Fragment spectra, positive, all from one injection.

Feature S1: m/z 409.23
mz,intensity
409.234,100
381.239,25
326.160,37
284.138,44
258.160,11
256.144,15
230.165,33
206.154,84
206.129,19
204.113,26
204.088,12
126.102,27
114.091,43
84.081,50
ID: Small ions: 114.091 C6H12NO+, 84.081 C5H10N+. Possible markers: 84.081 (lysine or pipecolate immonium). Observed at 3.0 min.

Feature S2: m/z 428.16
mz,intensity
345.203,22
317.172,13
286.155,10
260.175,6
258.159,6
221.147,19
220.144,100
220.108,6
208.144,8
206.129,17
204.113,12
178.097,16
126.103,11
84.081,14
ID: Small ions: 84.081 C5H10N+. Observed at 3.0 min.

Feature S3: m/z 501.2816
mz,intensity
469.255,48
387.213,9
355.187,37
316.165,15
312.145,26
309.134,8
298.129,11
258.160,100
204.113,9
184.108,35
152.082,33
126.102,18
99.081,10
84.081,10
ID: Small ions: 152.082 C7H10N3O+, 99.081 C6H11O+, 84.081 C5H10N+. Observed at 3.0 min.

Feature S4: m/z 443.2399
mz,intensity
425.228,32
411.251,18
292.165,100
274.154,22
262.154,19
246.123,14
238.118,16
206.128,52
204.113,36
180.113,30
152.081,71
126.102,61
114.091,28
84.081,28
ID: Small ions: 152.081 C7H10N3O+, 114.091 C6H12NO+, 84.081 C5H10N+. Possible markers: 84.081 (lysine or pipecolate immonium). Observed at 3.0 min.

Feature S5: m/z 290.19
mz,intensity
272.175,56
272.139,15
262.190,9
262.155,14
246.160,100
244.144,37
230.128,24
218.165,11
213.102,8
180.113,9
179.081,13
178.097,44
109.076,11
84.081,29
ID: Small ions: 84.081 C5H10N+. Possible markers: 84.081 (lysine or pipecolate immonium). Observed at 3.1 min.

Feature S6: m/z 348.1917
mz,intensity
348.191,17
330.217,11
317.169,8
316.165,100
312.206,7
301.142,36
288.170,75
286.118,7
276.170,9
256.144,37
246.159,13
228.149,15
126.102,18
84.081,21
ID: Small ions: 84.081 C5H10N+. Possible markers: 84.081 (lysine or pipecolate immonium). Observed at 3.1 min.

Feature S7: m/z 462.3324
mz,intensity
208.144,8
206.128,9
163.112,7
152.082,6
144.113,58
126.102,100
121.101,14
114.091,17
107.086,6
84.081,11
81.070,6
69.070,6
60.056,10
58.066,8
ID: Small ions: 152.082 C7H10N3O+, 144.113 C6H14N3O+, 121.101 C9H13+, 114.091 C6H12NO+, 107.086 C8H11+, 84.081 C5H10N+, 81.070 C6H9+, 69.070 C5H9+, 58.066 C3H8N+. Observed at 3.1 min.

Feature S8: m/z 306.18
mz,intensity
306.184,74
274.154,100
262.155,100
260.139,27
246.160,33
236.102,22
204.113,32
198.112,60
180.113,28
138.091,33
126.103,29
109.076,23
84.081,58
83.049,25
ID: Small ions: 138.091 C8H12NO+, 109.076 C6H9N2+, 84.081 C5H10N+, 83.049 C5H7O+. Possible markers: 84.081 (lysine or pipecolate immonium). Observed at 3.1 min.

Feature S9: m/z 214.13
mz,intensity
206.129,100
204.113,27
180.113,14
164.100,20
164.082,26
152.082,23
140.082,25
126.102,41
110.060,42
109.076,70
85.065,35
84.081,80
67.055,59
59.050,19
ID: Small ions: 152.082 C7H10N3O+, 140.082 C6H10N3O+, 109.076 C6H9N2+, 84.081 C5H10N+. Possible markers: 84.081 (lysine or pipecolate immonium). Observed at 3.1 min.

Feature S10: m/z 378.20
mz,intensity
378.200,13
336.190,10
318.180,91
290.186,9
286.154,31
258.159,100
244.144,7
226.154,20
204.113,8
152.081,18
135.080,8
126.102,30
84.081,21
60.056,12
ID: Small ions: 152.081 C7H10N3O+, 84.081 C5H10N+. Possible markers: 84.081 (lysine or pipecolate immonium). Observed at 3.1 min.

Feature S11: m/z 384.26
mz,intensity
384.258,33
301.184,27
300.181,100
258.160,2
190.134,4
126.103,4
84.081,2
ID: No confident match or formula. Observed at 3.2 min.

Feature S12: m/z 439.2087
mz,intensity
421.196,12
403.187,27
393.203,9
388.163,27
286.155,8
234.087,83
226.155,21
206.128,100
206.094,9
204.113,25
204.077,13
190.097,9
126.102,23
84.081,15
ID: Small ions: 84.081 C5H10N+. Observed at 3.2 min.

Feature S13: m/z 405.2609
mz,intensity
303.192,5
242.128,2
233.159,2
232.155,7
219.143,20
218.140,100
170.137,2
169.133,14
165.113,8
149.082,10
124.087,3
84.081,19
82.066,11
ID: Small ions: 84.081 C5H10N+, 82.066 C5H8N+. Possible markers: 84.081 (lysine or pipecolate immonium). Observed at 3.2 min.

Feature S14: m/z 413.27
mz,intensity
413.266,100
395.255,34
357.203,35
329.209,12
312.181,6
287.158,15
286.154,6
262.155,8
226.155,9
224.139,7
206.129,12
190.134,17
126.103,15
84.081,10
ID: Small ions: 84.081 C5H10N+. Possible markers: 84.081 (lysine or pipecolate immonium). Observed at 3.2 min.

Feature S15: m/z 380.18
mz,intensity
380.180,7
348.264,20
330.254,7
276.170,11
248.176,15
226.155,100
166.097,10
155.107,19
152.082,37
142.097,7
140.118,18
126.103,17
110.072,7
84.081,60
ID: Small ions: 166.097 C8H12N3O+, 152.082 C7H10N3O+, 142.097 C6H12N3O+, 140.118 C7H14N3+, 84.081 C5H10N+. Possible markers: 84.081 (lysine or pipecolate immonium). Observed at 3.2 min.

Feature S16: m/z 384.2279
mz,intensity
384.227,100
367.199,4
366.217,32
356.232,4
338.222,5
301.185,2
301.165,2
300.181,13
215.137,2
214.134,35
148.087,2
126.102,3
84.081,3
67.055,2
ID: Small ions: 148.087 C8H10N3+, 84.081 C5H10N+, 67.055 C5H7+. Observed at 3.2 min.

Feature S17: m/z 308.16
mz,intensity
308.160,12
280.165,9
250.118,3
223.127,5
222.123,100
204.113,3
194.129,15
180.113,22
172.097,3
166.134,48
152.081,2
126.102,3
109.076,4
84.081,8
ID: Small ions: 166.134 C9H16N3+, 84.081 C5H10N+. Observed at 3.2 min.

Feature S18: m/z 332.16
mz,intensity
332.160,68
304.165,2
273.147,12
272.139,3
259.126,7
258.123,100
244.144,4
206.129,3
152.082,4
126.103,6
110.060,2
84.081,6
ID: Small ions: 84.081 C5H10N+. Observed at 3.2 min.

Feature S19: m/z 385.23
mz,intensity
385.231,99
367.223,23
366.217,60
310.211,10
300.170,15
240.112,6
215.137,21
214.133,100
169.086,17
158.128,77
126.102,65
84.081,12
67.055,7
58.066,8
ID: Small ions: 158.128 C7H16N3O+, 84.081 C5H10N+, 67.055 C5H7+, 58.066 C3H8N+. Observed at 3.2 min.

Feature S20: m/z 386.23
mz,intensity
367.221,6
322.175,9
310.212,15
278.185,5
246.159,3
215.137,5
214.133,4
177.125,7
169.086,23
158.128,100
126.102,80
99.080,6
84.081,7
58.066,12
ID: Small ions: 158.128 C7H16N3O+, 99.080 C6H11O+, 84.081 C5H10N+, 58.066 C3H8N+. Observed at 3.2 min.

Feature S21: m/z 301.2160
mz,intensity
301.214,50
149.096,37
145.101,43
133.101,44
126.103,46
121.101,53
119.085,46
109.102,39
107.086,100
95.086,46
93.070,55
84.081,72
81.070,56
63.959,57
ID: Small ions: 145.101 C11H13+, 133.101 C10H13+, 121.101 C9H13+, 119.085 C9H11+, 109.102 C8H13+, 107.086 C8H11+, 95.086 C7H11+, 93.070 C7H9+, 84.081 C5H10N+, 81.070 C6H9+. Possible markers: 84.081 (lysine or pipecolate immonium). Observed at 3.2 min.

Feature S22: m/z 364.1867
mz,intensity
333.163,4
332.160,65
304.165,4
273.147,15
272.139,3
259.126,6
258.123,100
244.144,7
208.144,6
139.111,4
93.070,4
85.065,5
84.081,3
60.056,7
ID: No annotation. Observed at 3.3 min.

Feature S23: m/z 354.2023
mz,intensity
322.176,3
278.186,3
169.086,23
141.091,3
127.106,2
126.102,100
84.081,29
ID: Small ions: 84.081 C5H10N+. Possible markers: 84.081 (lysine or pipecolate immonium). Observed at 3.3 min.

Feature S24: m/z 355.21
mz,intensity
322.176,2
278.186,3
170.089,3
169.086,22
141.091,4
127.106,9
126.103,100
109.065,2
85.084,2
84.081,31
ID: Small ions: 84.081 C5H10N+. Possible markers: 84.081 (lysine or pipecolate immonium). Observed at 3.3 min.

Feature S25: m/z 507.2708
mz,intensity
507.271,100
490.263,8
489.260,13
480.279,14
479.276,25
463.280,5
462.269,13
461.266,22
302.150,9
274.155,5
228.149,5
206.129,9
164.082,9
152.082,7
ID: Small ions: 152.082 C7H10N3O+. Observed at 3.3 min.

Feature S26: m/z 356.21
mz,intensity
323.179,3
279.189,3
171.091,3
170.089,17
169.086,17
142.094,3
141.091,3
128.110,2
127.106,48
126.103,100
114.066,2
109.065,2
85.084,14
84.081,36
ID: Small ions: 84.081 C5H10N+. Possible markers: 84.081 (lysine or pipecolate immonium). Observed at 3.3 min.

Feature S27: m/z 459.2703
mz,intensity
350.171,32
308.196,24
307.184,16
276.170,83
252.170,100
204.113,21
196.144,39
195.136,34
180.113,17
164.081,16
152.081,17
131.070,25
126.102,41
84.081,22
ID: Small ions: 164.081 C8H10N3O+, 152.081 C7H10N3O+, 131.070 C6H11O3+, 84.081 C5H10N+. Possible markers: 84.081 (lysine or pipecolate immonium). Observed at 3.3 min.

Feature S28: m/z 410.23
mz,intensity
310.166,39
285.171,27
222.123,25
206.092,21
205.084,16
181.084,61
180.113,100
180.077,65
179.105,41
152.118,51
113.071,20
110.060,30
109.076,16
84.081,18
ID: Small ions: 152.118 C8H14N3+, 113.071 C5H9N2O+, 110.060 C6H8NO+, 109.076 C6H9N2+, 84.081 C5H10N+. Possible markers: 84.081 (lysine or pipecolate immonium). Observed at 3.3 min.

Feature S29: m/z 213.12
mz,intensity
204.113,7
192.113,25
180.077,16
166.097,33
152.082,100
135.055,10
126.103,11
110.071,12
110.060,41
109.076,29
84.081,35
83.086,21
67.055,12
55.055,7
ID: Small ions: 166.097 C8H12N3O+, 152.082 C7H10N3O+, 84.081 C5H10N+, 83.086 C6H11+, 55.055 C4H7+. Possible markers: 84.081 (lysine or pipecolate immonium). Observed at 3.3 min.

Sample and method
Sample origin: Euphorbiaceae
MS platform: Q-Exactive Plus
Study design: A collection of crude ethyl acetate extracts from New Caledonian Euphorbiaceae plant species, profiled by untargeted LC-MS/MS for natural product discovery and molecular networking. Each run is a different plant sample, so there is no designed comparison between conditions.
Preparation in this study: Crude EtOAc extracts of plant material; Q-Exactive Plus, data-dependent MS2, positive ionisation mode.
Setting: New Caledonia
Method: Q-Exactive Plus, ddMS2, positive mode
Material: plant crude extract
Extract: ethyl acetate
Project: New Caledonian Euphorbiaceae part1
Accession: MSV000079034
